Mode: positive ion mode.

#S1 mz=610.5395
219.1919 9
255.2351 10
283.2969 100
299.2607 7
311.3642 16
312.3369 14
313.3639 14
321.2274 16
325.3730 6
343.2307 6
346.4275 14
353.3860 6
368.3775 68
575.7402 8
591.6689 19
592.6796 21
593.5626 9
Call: Tentative composition C37H72NO5+. A better scan would help confirm this. Retention 22.7 min.

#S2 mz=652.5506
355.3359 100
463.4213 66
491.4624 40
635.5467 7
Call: Tentative composition C39H74NO6+. Retention 22.7 min.
Peak formulas, by exact mass: 491.4624 C36H59+; 355.3359 C26H43+

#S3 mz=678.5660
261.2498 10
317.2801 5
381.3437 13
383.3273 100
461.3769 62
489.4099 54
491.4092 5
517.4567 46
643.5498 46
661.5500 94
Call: Ion formula C41H76NO6+; adduct and structure open. A better scan would help confirm this. Much of the strong signal is not assigned to this ion. Retention 23.0 min.

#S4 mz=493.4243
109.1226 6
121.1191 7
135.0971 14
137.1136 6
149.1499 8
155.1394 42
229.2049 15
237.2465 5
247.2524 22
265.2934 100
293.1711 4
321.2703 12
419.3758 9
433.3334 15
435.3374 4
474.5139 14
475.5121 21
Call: Ion formula C31H57O4+; adduct and structure open. A better scan would help confirm this. Much of the strong signal is not assigned to this ion. Retention 23.6 min.

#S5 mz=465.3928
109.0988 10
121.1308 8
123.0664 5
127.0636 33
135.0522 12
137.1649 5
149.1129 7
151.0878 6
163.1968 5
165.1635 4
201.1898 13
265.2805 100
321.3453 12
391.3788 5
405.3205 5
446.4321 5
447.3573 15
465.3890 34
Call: Ion formula C29H53O4+; adduct and structure open. A better scan would help confirm this. Much of the strong signal is not assigned to this ion. Retention 23.7 min.

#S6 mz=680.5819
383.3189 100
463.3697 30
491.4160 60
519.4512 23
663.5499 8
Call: Ion formula C41H78NO6+; adduct and structure open. A better scan would help confirm this. Retention 23.7 min.

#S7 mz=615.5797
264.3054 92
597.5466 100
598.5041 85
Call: Ion formula C38H76N2NaO2+; adduct and structure open. This ion alone may not settle the call. Retention 24.0 min.

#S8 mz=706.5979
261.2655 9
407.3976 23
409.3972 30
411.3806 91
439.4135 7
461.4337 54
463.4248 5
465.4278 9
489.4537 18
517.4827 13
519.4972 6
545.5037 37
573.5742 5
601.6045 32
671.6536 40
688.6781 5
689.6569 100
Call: Tentative composition C43H80NO6+. A better scan would help confirm this. Retention 24.1 min.

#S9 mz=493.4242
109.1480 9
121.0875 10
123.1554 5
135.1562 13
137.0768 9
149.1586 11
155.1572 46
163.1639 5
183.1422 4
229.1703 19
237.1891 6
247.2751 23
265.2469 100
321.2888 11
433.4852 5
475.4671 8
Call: Ion formula C31H57O4+; adduct and structure open. A better scan would help confirm this. Much of the strong signal is not assigned to this ion. Retention 24.5 min.

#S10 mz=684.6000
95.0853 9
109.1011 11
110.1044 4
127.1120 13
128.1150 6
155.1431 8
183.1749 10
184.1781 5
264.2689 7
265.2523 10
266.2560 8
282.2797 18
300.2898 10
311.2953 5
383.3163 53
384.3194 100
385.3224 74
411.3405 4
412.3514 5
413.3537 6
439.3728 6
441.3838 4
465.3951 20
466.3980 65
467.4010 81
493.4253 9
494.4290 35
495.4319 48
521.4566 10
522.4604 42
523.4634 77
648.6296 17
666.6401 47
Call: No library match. No formula scored well. Small ions: 155.1431 C10H19O+, 127.1120 C8H15O+, 109.1011 C8H13+, 95.0853 C7H11+. Retention 24.5 min.

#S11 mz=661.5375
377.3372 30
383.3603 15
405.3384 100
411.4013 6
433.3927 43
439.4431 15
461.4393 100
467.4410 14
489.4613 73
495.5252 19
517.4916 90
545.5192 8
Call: Tentative composition C39H74NaO6+. A better scan would help confirm this. Retention 24.5 min.

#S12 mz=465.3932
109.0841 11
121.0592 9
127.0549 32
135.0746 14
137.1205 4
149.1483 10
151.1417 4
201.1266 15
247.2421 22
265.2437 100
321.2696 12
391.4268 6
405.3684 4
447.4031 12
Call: Ion formula C29H53O4+; adduct and structure open. A better scan would help confirm this. Much of the strong signal is not assigned to this ion. Retention 24.6 min.

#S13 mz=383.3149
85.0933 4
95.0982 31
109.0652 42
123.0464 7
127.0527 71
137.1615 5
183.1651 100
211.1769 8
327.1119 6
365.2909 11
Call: Ion formula C23H43O4+; adduct and structure open. A better scan would help confirm this. Much of the strong signal is not assigned to this ion. Retention 24.6 min.

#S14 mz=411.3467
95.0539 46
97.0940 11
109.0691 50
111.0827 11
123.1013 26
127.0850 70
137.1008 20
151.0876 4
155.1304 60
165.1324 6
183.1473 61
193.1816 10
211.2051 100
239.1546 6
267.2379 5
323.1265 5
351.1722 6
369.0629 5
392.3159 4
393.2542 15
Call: Ion formula C25H47O4+; adduct and structure open. A better scan would help confirm this. Much of the strong signal is not assigned to this ion. Retention 24.7 min.

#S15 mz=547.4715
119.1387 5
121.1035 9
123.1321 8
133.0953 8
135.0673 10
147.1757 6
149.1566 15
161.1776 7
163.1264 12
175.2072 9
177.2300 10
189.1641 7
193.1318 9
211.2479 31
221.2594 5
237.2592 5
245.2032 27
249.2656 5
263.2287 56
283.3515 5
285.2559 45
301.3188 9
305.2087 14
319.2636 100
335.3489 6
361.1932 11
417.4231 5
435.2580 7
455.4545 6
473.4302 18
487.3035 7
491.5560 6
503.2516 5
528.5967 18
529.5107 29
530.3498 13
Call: Tentative composition C35H63O4+. Retention 24.7 min.

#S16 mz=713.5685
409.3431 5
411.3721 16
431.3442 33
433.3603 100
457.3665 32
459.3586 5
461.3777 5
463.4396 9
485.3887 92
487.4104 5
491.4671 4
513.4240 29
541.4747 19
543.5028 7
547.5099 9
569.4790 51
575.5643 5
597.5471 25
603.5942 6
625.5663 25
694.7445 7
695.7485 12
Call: Ion formula C43H78NaO6+; adduct and structure open. A better scan would help confirm this. Retention 24.8 min.

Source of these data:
Organism: Homo sapiens
MS platform: LTQ Velos ETD
Sample metadata: clinical group: reference population, no known metabolic disease; material: blood plasma; method: LC-MS/MS lipidomics positive mode
Project: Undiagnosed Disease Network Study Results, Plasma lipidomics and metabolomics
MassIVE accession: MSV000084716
